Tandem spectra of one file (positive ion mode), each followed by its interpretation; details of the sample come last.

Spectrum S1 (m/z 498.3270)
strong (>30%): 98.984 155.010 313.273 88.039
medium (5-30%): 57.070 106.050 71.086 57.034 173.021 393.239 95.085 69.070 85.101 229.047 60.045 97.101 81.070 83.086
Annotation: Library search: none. Formula: undetermined. By mass alone: 106.050 C3H8NO3+, 97.101 C7H13+, 95.085 C7H11+, 88.039 C3H6NO2+, 85.101 C6H13+, 83.086 C6H11+, 81.070 C6H9+, 71.086 C5H11+, 69.070 C5H9+, 60.045 C2H6NO+, 57.070 C4H9+, 57.034 C3H5O+. Eluted at 505 s.

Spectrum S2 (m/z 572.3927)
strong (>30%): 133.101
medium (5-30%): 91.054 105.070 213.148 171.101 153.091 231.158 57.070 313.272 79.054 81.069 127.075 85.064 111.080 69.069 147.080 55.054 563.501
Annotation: Likely formula C34H50O6 ([M+NH4]+, ion C34H54NO6+). Confidence 0.84. Eluted at 539 s.
Annotated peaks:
- 55.054 C4H7+
- 57.070 C4H9+
- 69.069 C5H9+
- 79.054 C6H7+
- 81.069 C6H9+
- 85.064 C5H9O+
- 91.054 C7H7+
- 105.070 C8H9+
- 111.080 C7H11O+
- 127.075 C7H11O2+
- 133.101 C10H13+
- 147.080 C10H11O+
- 153.091 C9H13O2+
- 171.101 C9H15O3+
- 213.148 C12H21O3+
- 313.272 C19H37O3+

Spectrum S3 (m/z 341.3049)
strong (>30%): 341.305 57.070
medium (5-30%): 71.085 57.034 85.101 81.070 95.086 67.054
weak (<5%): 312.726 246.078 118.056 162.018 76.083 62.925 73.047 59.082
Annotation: Likely the lipid MG 18:0 (C21H42O4, [M+H-H2O]+). Confidence 0.88. Eluted at 511 s.
Annotated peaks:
- 57.034 C3H5O+
- 57.070 C4H9+
- 67.054 C5H7+
- 71.085 C5H11+
- 81.070 C6H9+
- 85.101 C6H13+
- 95.086 C7H11+
- 341.305 C21H41O3+ precursor

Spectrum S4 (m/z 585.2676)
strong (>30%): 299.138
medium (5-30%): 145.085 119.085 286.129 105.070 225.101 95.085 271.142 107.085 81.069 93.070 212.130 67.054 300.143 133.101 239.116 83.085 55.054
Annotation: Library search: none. Formula: undetermined. By mass alone: 133.101 C10H13+, 119.085 C9H11+, 107.085 C8H11+, 105.070 C8H9+, 95.085 C7H11+, 93.070 C7H9+, 83.085 C6H11+, 81.069 C6H9+, 67.054 C5H7+, 55.054 C4H7+. Eluted at 539 s.

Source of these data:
Source: Mus musculus
Mass spectrometer: Q Exactive
Strain: C57BL/6J
Method: Q Exactive
Material: feces
Study: Hyperglycemic Gut Antibiotic Resilience
